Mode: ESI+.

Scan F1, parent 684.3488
(70.0660,99) "C4H8N+"; (84.0452,30); (110.0719,449) "C5H8N3+"; (155.0933,216) "C6H11N4O+"; (181.0978,127) "C9H13N2O2+"; (191.0820,336) "C10H11N2O2+"; (209.0930,72) "C10H13N2O3+"; (249.0990,60) "C11H13N4O3+"; (266.1256,318) "C11H16N5O3+"; (318.1574,91) "C15H20N5O3+"; (339.2037,67); (346.1518,534); (363.1783,542); (446.2161,235) "C20H28N7O5+"; (456.2006,32); (474.2110,1000) "C21H28N7O6+"; (476.2622,72) "C22H34N7O5+"; (571.2642,228) "C26H35N8O7+"; (656.3520,203); (684.3483,379) "precursor".
ID: Tentative composition C32H46N9O8+. It comes off at 400 s.

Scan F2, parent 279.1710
(70.0660,122) "C4H8N+"; (86.0972,139) "C5H12N+"; (88.0400,171) "C3H6NO2+"; (116.0712,69) "C5H10NO2+"; (120.0813,1000) "C8H10N+"; (136.0761,84) "C8H10NO+"; (144.1023,129) "C7H14NO2+"; (149.0240,75) "C8H5O3+"; (279.1712,55) "precursor".
ID: Tentatively H-Leu-Phe-OH, CC(C)CC(N)C(=O)NC(Cc1ccccc1)C(=O)O or a related isomer (C15H22N2O3, [M+H]+). Likely class: Carboxylic acids and derivatives. It comes off at 414 s.
Structure candidates for C15H22N2O3 [M+H]+, most likely first: H-Leu-Phe-OH, CC(C)CC(N)C(=O)NC(Cc1ccccc1)C(=O)O (14%) | Phenylalanylisoleucine, CCC(C)C(NC(=O)C(N)Cc1ccccc1)C(=O)O (11%) | H-Ile-Phe, CCC(C)C(N)C(=O)NC(Cc1ccccc1)C(=O)O (8%) | H-Phe-Leu-OH, CC(C)CC(NC(=O)C(N)Cc1ccccc1)C(=O)O (3%) | other (64%)

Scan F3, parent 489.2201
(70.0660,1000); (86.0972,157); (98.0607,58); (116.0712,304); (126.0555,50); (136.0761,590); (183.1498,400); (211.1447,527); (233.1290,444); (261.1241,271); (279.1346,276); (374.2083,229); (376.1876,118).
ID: Small ions: 136.0761 C8H10NO+, 126.0555 C6H8NO2+, 116.0712 C5H10NO2+, 98.0607 C5H8NO+, 86.0972 C5H12N+. No formula scored well. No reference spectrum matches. It comes off at 422 s.

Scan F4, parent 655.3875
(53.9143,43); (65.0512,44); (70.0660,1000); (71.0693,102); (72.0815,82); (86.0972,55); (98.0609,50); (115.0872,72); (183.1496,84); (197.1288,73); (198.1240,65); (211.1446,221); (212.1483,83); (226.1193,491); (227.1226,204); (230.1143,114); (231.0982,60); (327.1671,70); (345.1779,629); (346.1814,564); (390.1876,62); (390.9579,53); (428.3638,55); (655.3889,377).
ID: C30H52N7O9+; most likely C30H51N7O9 as [M+H]+. No structure assigned. The selected precursor is its M+1 isotope peak. It comes off at 407 s.

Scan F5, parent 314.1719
(56.0504,100) "C3H6N+"; (69.0708,74) "C5H9+"; (70.0660,626) "C4H8N+"; (72.0817,33); (86.0972,350) "C5H12N+"; (98.0607,32); (98.0971,181) "C6H12N+"; (112.1128,244) "C7H14N+"; (141.1392,116) "C8H17N2+"; (144.0812,268) "C10H10N+"; (155.1183,625) "C8H15N2O+"; (169.1340,294) "C9H17N2O+"; (171.0772,73) "C7H11N2O3+"; (171.0921,59) "C11H11N2+"; (182.0609,55) "C12H8NO+"; (197.1290,265) "C10H17N2O2+"; (201.1240,1000) "C9H17N2O3+"; (217.1189,370) "C9H17N2O4+"; (314.1714,215) "precursor".
ID: Tentative composition C14H24N3O5+. May be an in-source fragment. It comes off at 399 s.

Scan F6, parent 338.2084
(56.0504,62) "C3H6N+"; (70.0660,616) "C4H8N+"; (72.0816,174) "C4H10N+"; (84.0816,300) "C5H10N+"; (86.0972,65) "C5H12N+"; (98.0971,275) "C6H12N+"; (104.0536,45); (110.0717,53) "C5H8N3+"; (120.0814,54) "C8H10N+"; (128.0712,404) "C6H10NO2+"; (129.1028,85) "C6H13N2O+"; (143.1183,81) "C7H15N2O+"; (147.0768,42) "C5H11N2O3+"; (167.1548,1000) "C10H19N2+"; (185.0925,43) "C8H13N2O3+"; (195.1499,491) "C11H19N2O+"; (223.1448,549) "C12H19N2O2+"; (241.1555,106) "C12H21N2O3+"; (244.1297,86) "C10H18N3O4+"; (244.1665,51) "C11H22N3O3+"; (338.2088,109) "precursor".
ID: Tentative composition C17H28N3O4+. It comes off at 396 s.

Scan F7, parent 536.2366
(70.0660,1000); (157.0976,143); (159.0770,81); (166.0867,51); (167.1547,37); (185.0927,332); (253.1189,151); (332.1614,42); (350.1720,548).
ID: Small ions: 159.0770 C6H11N2O3+, 157.0976 C7H13N2O2+. No formula scored well. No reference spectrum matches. It comes off at 410 s.

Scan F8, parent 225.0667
(86.0972,49); (167.1550,39); (179.0611,101) "C12H7N2+"; (197.1290,52); (197.1657,51); (207.0560,728) "C13H7N2O+"; (225.0665,1000) "precursor".
ID: Likely phenazine-1-carboxylic acid, O=C(O)c1cccc2nc3ccccc3nc12 or a close isomer (C13H8N2O2, [M+H]+). Likely class: Diazanaphthalenes. It comes off at 421 s.
Structure candidates for C13H8N2O2 [M+H]+, most likely first: phenazine-1-carboxylic acid, O=C(O)c1cccc2nc3ccccc3nc12 (47%) | other (53%)

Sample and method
Organism or sample type: Pseudomonas putida
Mass spectrometer: Q Exactive
Preparation in this study: Strains cultured, extracted and analyzed by LC-MS/MS on a Q Exactive.
This injection: strain: NA-1
Dataset: Tiny Earth JGI strains Batch 1
Repository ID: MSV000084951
